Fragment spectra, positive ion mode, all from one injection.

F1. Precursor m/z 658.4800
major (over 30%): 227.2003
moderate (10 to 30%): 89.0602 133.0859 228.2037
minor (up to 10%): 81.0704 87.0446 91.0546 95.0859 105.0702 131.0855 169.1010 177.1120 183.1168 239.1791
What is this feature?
Likely CCCCCCCCCCCC(=O)OCCOCCOCCOCCOCCOCCOCCOCCOCCOCCO or a close isomer (C32H64O12, [M+NH4]+). Retention time: 5.3 min.
Chance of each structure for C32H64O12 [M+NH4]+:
  CCCCCCCCCCCC(=O)OCCOCCOCCOCCOCCOCCOCCOCCOCCOCCO: 0.72
  not listed: 0.28
Peak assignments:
  87.0446: C4H7O2+
  89.0602: C4H9O2+
  227.2003: C14H27O2+
  239.1791: C18H23+

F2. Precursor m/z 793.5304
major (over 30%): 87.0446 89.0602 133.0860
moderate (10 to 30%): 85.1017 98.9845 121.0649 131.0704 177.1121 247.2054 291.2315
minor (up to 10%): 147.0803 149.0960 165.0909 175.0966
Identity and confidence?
Tentatively CCCCCCCCCc1ccc(OCCOCCOCCOCCOCCOCCOCCOCCOCCOCCOCCOCCOCCO)cc1 or a related isomer (C41H76O14, [M+H]+). Likely class: Phenol ethers. Retention time: 5.3 min.
Chance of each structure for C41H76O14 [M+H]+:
  CCCCCCCCCc1ccc(OCCOCCOCCOCCOCCOCCOCCOCCOCCOCCOCCOCCOCCO)cc1: 0.31
  CCC(C)CCC(CC)c1ccc(OCCOCCOCCOCCOCCOCCOCCOCCOCCOCCOCCOCCOCCO)cc1: 0.05
  CCCCCCC(C)(C)c1ccc(OCCOCCOCCOCCOCCOCCOCCOCCOCCOCCOCCOCCOCCO)cc1: 0.03
  not listed: 0.61
Peak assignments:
  85.1017: C6H13+
  87.0446: C4H7O2+
  89.0602: C4H9O2+
  121.0649: C8H9O+
  131.0704: C6H11O3+
  147.0803: C10H11O+
  149.0960: C10H13O+
  165.0909: C10H13O2+
  175.0966: C8H15O4+
  247.2054: C17H27O+
  291.2315: C19H31O2+

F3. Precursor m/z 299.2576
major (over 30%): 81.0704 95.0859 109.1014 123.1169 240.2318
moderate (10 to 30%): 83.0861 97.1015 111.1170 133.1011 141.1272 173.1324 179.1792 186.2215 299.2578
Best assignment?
Likely formula C18H34O3 ([M+H]+, ion C18H35O3+). Retention time: 5.5 min.
Chance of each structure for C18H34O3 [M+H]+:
  FA 18:1+1O, CCCCCCCCC1OC1CCCCCCCC(=O)O: 0.23
  10-Oxooctadecanoic acid, CCCCCCCCC(=O)CCCCCCCCC(=O)O: 0.05
  12-Oxooctadecanoic acid, CCCCCCC(=O)CCCCCCCCCCC(=O)O: 0.04
  not listed: 0.68
Peak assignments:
  81.0704: C6H9+
  83.0861: C6H11+
  95.0859: C7H11+
  97.1015: C7H13+
  109.1014: C8H13+
  111.1170: C8H15+
  123.1169: C9H15+
  141.1272: C9H17O+
  179.1792: C13H23+
  299.2578: precursor

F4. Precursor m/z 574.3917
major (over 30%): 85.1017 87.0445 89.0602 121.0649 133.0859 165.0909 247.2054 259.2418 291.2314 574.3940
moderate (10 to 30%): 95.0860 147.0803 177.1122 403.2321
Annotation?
Fragments with one fitting formula: 95.0860 C7H11+, 89.0602 C4H9O2+, 87.0445 C4H7O2+, 85.1017 C6H13+. Commonly read as 89.0602 (polyethylene glycol unit), though other structures fit. Formula candidates: C30H56NO9+ 0.18. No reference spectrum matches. Retention time: 5.5 min.

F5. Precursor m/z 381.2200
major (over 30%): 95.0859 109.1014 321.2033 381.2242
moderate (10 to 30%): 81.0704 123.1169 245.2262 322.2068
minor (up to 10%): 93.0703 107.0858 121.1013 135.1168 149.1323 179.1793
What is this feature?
Fragments with one fitting formula: 135.1168 C10H15+, 123.1169 C9H15+, 121.1013 C9H13+, 109.1014 C8H13+, 107.0858 C8H11+, 95.0859 C7H11+, 93.0703 C7H9+, 81.0704 C6H9+. Formula: undetermined. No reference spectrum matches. Retention time: 5.4 min.

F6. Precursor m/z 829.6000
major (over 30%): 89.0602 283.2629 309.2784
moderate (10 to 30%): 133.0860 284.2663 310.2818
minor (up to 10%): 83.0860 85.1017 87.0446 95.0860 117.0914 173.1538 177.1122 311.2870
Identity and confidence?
Tentative composition C42H86NO14+. The selected precursor is its M+1 isotope peak. Retention time: 5.8 min.

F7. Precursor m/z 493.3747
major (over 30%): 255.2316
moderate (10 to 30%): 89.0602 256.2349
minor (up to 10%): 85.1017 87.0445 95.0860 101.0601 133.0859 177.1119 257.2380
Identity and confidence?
Tentatively CCCCCCCCCCCCCC(=O)OCCOCCOCCOCCOCCOCCO or a related isomer (C26H52O8, [M+H]+). Likely class: Fatty Acyls. Retention time: 5.6 min.
Chance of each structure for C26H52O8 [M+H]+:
  CCCCCCCCCCCCCC(=O)OCCOCCOCCOCCOCCOCCO: 0.68
  not listed: 0.32
Peak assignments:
  89.0602: C4H9O2+
  255.2316: C16H31O2+

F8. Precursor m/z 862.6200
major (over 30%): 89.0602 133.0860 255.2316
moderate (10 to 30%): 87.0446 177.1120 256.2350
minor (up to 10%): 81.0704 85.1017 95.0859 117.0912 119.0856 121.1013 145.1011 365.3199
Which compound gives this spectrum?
Fragments with one fitting formula: 121.1013 C9H13+, 119.0856 C9H11+, 95.0859 C7H11+, 89.0602 C4H9O2+, 87.0446 C4H7O2+, 85.1017 C6H13+, 81.0704 C6H9+. Commonly read as 89.0602 (polyethylene glycol unit), though other structures fit. Formula: undetermined. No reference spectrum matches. Retention time: 5.5 min.

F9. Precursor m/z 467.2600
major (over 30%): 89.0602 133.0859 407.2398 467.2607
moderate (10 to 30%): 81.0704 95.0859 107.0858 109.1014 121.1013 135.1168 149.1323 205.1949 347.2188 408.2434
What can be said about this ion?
Likely formula C23H40O8 ([M+Na]+, ion C23H40NaO8+). Retention time: 5.3 min.
Peak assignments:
  81.0704: C6H9+
  89.0602: C4H9O2+
  95.0859: C7H11+
  107.0858: C8H11+
  109.1014: C8H13+
  121.1013: C9H13+
  135.1168: C10H15+
  149.1323: C11H17+
  205.1949: C15H25+
  347.2188: C19H32NaO4+
  407.2398: C21H36NaO6+ (C2H4O2 lost)
  467.2607: precursor

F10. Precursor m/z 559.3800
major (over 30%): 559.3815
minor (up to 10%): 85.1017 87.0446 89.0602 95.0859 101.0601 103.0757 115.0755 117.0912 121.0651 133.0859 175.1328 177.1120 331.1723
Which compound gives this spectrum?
Tentative composition C28H56NaO9+. This ion alone may not settle the call. Retention time: 5.6 min.
Peak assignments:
  85.1017: C6H13+
  87.0446: C4H7O2+
  89.0602: C4H9O2+
  95.0859: C7H11+
  101.0601: C5H9O2+
  103.0757: C5H11O2+
  115.0755: C6H11O2+
  117.0912: C6H13O2+
  121.0651: C8H9O+
  175.1328: C9H19O3+
  331.1723: C14H28NaO7+
  559.3815: precursor

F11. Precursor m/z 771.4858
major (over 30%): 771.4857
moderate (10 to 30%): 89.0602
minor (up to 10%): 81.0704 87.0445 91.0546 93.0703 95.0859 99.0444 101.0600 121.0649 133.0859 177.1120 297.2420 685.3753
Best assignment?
Tentatively CCCCCCCCCc1ccc(OCCOCCOCCOCCOCCOCCOCCOCCOCCOCCOCCOCCO)cc1 or a related isomer (C39H72O13, [M+Na]+). This ion alone may not settle the call. Retention time: 5.3 min.
Peak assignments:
  81.0704: C6H9+
  87.0445: C4H7O2+
  89.0602: C4H9O2+
  91.0546: C7H7+
  93.0703: C7H9+
  95.0859: C7H11+
  99.0444: C5H7O2+
  101.0600: C5H9O2+
  121.0649: C8H9O+
  685.3753: C33H58NaO13+ (C6H14 lost)
  771.4857: precursor

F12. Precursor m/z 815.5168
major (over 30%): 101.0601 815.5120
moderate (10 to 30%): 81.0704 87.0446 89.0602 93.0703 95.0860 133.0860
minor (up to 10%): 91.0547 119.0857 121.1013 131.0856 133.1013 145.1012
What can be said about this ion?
Likely formula C41H76O14 ([M+Na]+, ion C41H76NaO14+). This ion alone may not settle the call. Retention time: 5.4 min.
Peak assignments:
  81.0704: C6H9+
  87.0446: C4H7O2+
  89.0602: C4H9O2+
  91.0547: C7H7+
  93.0703: C7H9+
  95.0860: C7H11+
  101.0601: C5H9O2+
  119.0857: C9H11+
  121.1013: C9H13+
  131.0856: C10H11+
  145.1012: C11H13+
  815.5120: precursor

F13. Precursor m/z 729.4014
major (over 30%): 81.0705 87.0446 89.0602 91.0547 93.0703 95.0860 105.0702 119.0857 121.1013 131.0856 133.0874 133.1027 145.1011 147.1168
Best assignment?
Fragments with one fitting formula: 147.1168 C11H15+, 145.1011 C11H13+, 131.0856 C10H11+, 121.1013 C9H13+, 119.0857 C9H11+, 105.0702 C8H9+, 95.0860 C7H11+, 93.0703 C7H9+, 91.0547 C7H7+, 89.0602 C4H9O2+, 87.0446 C4H7O2+, 81.0705 C6H9+. Commonly read as 91.0547 (benzyl or tropylium), 89.0602 (polyethylene glycol unit), though other structures fit. Formula candidates: C44H57O9+ 0.12. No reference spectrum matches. Retention time: 5.5 min.

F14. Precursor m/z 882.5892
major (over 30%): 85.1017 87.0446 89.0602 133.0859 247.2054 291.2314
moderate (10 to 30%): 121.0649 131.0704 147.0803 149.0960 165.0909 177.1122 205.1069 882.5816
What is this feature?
Fragments with one fitting formula: 89.0602 C4H9O2+, 87.0446 C4H7O2+, 85.1017 C6H13+. Commonly read as 89.0602 (polyethylene glycol unit), though other structures fit. Formula: undetermined. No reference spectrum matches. Retention time: 5.5 min.

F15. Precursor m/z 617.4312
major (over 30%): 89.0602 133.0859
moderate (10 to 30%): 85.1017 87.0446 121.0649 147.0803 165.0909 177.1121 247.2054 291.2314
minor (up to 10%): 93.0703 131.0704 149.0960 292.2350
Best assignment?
Likely Nonoxynol-9, CCCCCCCCCc1ccc(OCCOCCOCCOCCOCCOCCOCCOCCOCCO)cc1 or a close isomer (C33H60O10, [M+H]+). Retention time: 5.4 min.
Chance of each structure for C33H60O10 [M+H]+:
  Nonoxynol-9, CCCCCCCCCc1ccc(OCCOCCOCCOCCOCCOCCOCCOCCOCCO)cc1: 0.49
  CCC(C)CCC(CC)c1ccc(OCCOCCOCCOCCOCCOCCOCCOCCOCCO)cc1: 0.10
  CCCCCCCCCc1ccccc1OCCOCCOCCOCCOCCOCCOCCOCCOCCO: 0.06
  CCC(C)CC(C)(CC)c1ccc(OCCOCCOCCOCCOCCOCCOCCOCCOCCO)cc1: 0.04
  not listed: 0.31
Peak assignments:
  85.1017: C6H13+
  87.0446: C4H7O2+
  89.0602: C4H9O2+
  93.0703: C7H9+
  121.0649: C8H9O+
  131.0704: C6H11O3+
  147.0803: C10H11O+
  149.0960: C10H13O+
  165.0909: C10H13O2+
  247.2054: C17H27O+
  291.2314: C19H31O2+

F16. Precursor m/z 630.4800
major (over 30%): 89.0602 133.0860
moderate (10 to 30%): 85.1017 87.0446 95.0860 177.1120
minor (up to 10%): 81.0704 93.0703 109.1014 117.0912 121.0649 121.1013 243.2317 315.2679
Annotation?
Tentative composition C31H68NO11+. Likely class: Organooxygen compounds. Retention time: 5.3 min.
Chance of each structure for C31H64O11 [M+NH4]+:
  CCCCCCCCCCCOCCOCCOCCOCCOCCOCCOCCOCCOCCOCCO: 0.30
  CCCCCCCCCCOCC(C)OCCOCCOCCOCCOCCOCCOCCOCCOCCO (in silico): 0.04
  not listed: 0.66
Peak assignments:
  81.0704: C6H9+
  85.1017: C6H13+
  87.0446: C4H7O2+
  89.0602: C4H9O2+
  93.0703: C7H9+
  95.0860: C7H11+
  109.1014: C8H13+
  117.0912: C6H13O2+
  121.0649: C8H9O+
  121.1013: C9H13+
  243.2317: C15H31O2+
  315.2679: C22H35O+

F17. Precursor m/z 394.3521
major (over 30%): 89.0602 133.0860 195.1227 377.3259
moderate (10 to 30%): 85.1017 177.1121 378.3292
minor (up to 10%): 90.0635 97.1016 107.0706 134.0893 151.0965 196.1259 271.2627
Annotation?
Tentative composition C21H48NO5+. This ion alone may not settle the call. Retention time: 5.6 min.
Peak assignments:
  85.1017: C6H13+
  107.0706: C4H11O3+
  151.0965: C6H15O4+
  195.1227: C8H19O5+
  377.3259: C21H45O5+ (NH3 lost)

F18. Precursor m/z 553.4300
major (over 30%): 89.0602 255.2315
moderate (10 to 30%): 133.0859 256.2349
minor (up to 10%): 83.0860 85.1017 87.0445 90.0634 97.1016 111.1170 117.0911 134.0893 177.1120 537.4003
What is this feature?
Tentative composition C29H61O9+. Retention time: 5.6 min.
Peak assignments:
  85.1017: C6H13+
  89.0602: C4H9O2+
  255.2315: C16H31O2+

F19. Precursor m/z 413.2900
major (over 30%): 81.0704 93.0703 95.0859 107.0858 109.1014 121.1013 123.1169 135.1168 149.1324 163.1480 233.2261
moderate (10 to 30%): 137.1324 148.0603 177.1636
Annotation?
Tentative composition C23H41O6+. Retention time: 5.5 min.
Chance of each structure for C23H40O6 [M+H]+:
  2,4-diacetyloxyheptadec-16-enyl acetate, C=CCCCCCCCCCCCC(CC(COC(C)=O)OC(C)=O)OC(C)=O: 0.22
  not listed: 0.78
Peak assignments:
  81.0704: C6H9+
  93.0703: C7H9+
  95.0859: C7H11+
  107.0858: C8H11+
  109.1014: C8H13+
  121.1013: C9H13+
  123.1169: C9H15+
  135.1168: C10H15+
  137.1324: C10H17+
  149.1324: C11H17+
  163.1480: C12H19+
  177.1636: C13H21+
  233.2261: C17H29+

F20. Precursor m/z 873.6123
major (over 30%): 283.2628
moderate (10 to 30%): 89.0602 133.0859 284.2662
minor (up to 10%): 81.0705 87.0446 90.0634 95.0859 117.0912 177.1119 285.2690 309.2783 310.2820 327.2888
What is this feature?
Tentatively CCCCCCCCCCCCCCCC(=O)OCCOCCOCCOCCOCCOCCOCCOCCOCCOCCOCCOCCOCCOCCO or a related isomer (C44H88O16, [M+H]+). Retention time: 5.7 min.
Chance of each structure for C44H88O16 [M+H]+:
  CCCCCCCCCCCCCCCC(=O)OCCOCCOCCOCCOCCOCCOCCOCCOCCOCCOCCOCCOCCOCCO: 0.63
  not listed: 0.37
Peak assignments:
  89.0602: C4H9O2+
  283.2628: C18H35O2+
  309.2783: C20H37O2+

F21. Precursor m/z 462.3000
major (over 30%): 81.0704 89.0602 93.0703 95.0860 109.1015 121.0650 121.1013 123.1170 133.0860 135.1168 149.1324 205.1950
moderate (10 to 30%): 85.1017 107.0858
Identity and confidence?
Fragments with one fitting formula: 149.1324 C11H17+, 135.1168 C10H15+, 123.1170 C9H15+, 121.1013 C9H13+, 109.1015 C8H13+, 107.0858 C8H11+, 95.0860 C7H11+, 93.0703 C7H9+, 89.0602 C4H9O2+, 85.1017 C6H13+, 81.0704 C6H9+. Commonly read as 89.0602 (polyethylene glycol unit), though other structures fit. Formula candidates: C23H45NO6P+ 0.12. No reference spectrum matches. Retention time: 5.3 min.

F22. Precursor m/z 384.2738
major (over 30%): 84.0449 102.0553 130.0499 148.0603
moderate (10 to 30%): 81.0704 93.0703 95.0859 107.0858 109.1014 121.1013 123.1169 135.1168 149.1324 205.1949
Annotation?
A weak lead: FA 16:1 amide of glutamic acid, C21H37NO5, [M+H]+. Retention time: 5.3 min.
Peak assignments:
  81.0704: C6H9+
  84.0449: C4H6NO+
  93.0703: C7H9+
  95.0859: C7H11+
  102.0553: C4H8NO2+
  107.0858: C8H11+
  109.1014: C8H13+
  121.1013: C9H13+
  123.1169: C9H15+
  130.0499: C5H8NO3+
  135.1168: C10H15+
  148.0603: C5H10NO4+
  149.1324: C11H17+
  205.1949: C15H25+

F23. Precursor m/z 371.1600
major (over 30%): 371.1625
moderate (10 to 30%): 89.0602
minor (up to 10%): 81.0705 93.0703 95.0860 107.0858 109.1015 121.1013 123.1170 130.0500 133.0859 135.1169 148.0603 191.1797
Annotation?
Fragments with one fitting formula: 135.1169 C10H15+, 130.0500 C5H8NO3+, 123.1170 C9H15+, 121.1013 C9H13+, 109.1015 C8H13+, 107.0858 C8H11+, 95.0860 C7H11+, 93.0703 C7H9+, 89.0602 C4H9O2+, 81.0705 C6H9+. Commonly read as 89.0602 (polyethylene glycol unit), though other structures fit. Formula candidates: C20H23N2O5+ 0.43. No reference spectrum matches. Retention time: 5.1 min.

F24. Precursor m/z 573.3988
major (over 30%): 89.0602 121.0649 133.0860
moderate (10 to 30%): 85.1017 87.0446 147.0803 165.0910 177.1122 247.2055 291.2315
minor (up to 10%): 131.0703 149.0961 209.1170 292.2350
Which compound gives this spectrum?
Tentatively CCCCCCCCCc1ccc(OCCOCCOCCOCCOCCOCCOCCOCCO)cc1 or a related isomer (C31H56O9, [M+H]+). Retention time: 5.4 min.
Chance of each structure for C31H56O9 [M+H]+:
  CCCCCCCCCc1ccc(OCCOCCOCCOCCOCCOCCOCCOCCO)cc1: 0.25
  CCCCCCC(C)(C)c1ccc(OCCOCCOCCOCCOCCOCCOCCOCCO)cc1: 0.06
  CCC(C)CCC(CC)c1ccc(OCCOCCOCCOCCOCCOCCOCCOCCO)cc1: 0.03
  not listed: 0.66
Peak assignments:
  85.1017: C6H13+
  87.0446: C4H7O2+
  121.0649: C8H9O+
  131.0703: C6H11O3+
  147.0803: C10H11O+
  149.0961: C10H13O+
  165.0910: C10H13O2+
  209.1170: C12H17O3+
  247.2055: C17H27O+
  291.2315: C19H31O2+

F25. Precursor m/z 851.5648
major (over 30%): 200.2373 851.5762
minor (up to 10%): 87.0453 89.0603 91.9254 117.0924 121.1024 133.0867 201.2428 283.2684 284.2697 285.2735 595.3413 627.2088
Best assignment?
Tentative composition C42H84NaO15+. This ion alone may not settle the call. Retention time: 5.8 min.

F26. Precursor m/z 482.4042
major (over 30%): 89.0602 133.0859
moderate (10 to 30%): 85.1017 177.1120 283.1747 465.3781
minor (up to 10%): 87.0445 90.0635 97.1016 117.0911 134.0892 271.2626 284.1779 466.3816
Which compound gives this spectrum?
Likely formula C25H52O7 ([M+NH4]+, ion C25H56NO7+). Retention time: 5.6 min.
Chance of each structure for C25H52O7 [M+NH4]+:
  CCCCCCCCCCCCCOCCOCCOCCOCCOCCOCCO: 0.13
  CCCCCCCCCCCC(C)OCCOCCOCCOCCOCCOCCO (in silico): 0.07
  not listed: 0.80
Peak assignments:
  85.1017: C6H13+
  283.1747: C12H27O7+
  465.3781: C25H53O7+ (NH3 lost)

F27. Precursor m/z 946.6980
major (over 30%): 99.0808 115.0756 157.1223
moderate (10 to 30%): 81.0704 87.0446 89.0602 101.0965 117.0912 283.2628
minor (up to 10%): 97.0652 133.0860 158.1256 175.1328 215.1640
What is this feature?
Tentative composition C48H100NO16+. Retention time: 5.7 min.
Chance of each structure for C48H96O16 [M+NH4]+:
  C=CCOCC(C)OCC(C)OCC(C)OCC(C)OCC(C)OCC(C)OCC(C)OCC(C)OCC(C)OCC(C)OCC(C)OCC(C)OCC(C)OCC(C)OCC(C)O (in silico): 0.10
  C=CCOC(C)COC(C)COC(C)COC(C)COC(C)COC(C)COC(C)COC(C)COC(C)COC(C)COC(C)COC(C)COC(C)COC(C)COC(C)CO (in silico): 0.04
  not listed: 0.86
Peak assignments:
  81.0704: C6H9+
  87.0446: C4H7O2+
  89.0602: C4H9O2+
  97.0652: C6H9O+
  99.0808: C6H11O+
  101.0965: C6H13O+
  115.0756: C6H11O2+
  117.0912: C6H13O2+
  157.1223: C9H17O2+
  175.1328: C9H19O3+
  215.1640: C12H23O3+
  283.2628: C18H35O2+

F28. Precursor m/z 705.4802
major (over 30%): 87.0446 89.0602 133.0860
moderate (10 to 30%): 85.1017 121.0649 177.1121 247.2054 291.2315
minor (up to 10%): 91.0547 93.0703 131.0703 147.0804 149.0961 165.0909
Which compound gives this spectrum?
Tentatively CCCCCCCCCc1ccc(OCCOCCOCCOCCOCCOCCOCCOCCOCCOCCOCCO)cc1 or a related isomer (C37H68O12, [M+H]+). Likely class: Phenol ethers. Retention time: 5.4 min.
Chance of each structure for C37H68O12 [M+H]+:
  CCCCCCCCCc1ccc(OCCOCCOCCOCCOCCOCCOCCOCCOCCOCCOCCO)cc1: 0.38
  CCCCCCC(C)(C)c1ccc(OCCOCCOCCOCCOCCOCCOCCOCCOCCOCCOCCO)cc1: 0.04
  CCC(C)CCC(CC)c1ccc(OCCOCCOCCOCCOCCOCCOCCOCCOCCOCCOCCO)cc1: 0.03
  not listed: 0.55
Peak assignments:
  85.1017: C6H13+
  87.0446: C4H7O2+
  89.0602: C4H9O2+
  91.0547: C7H7+
  93.0703: C7H9+
  121.0649: C8H9O+
  131.0703: C6H11O3+
  147.0804: C10H11O+
  149.0961: C10H13O+
  165.0909: C10H13O2+
  247.2054: C17H27O+
  291.2315: C19H31O2+

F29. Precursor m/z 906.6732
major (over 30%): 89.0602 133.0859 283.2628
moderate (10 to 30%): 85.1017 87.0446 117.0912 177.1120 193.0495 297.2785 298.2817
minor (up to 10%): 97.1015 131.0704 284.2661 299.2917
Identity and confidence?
Likely formula C45H92O16 ([M+NH4]+, ion C45H96NO16+). Retention time: 5.8 min.
Chance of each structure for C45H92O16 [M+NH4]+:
  CCCCCCCCCCCCCCCOCCOCCOCCOCCOCCOCCOCCOCCOCCOCCOCCOCCOCCOCCOCCO: 0.22
  not listed: 0.78
Peak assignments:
  85.1017: C6H13+
  87.0446: C4H7O2+
  89.0602: C4H9O2+
  97.1015: C7H13+
  117.0912: C6H13O2+
  131.0704: C6H11O3+
  193.0495: C10H9O4+
  283.2628: C18H35O2+
  297.2785: C19H37O2+

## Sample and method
Organism: Homo sapiens
Mass spectrometer: Q Exactive
Preparation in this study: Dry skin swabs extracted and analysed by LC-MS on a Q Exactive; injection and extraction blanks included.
Sample metadata: clinical group: post rupture; material: skin swab, left hip (dry swab); time: 6 days since placement
Study: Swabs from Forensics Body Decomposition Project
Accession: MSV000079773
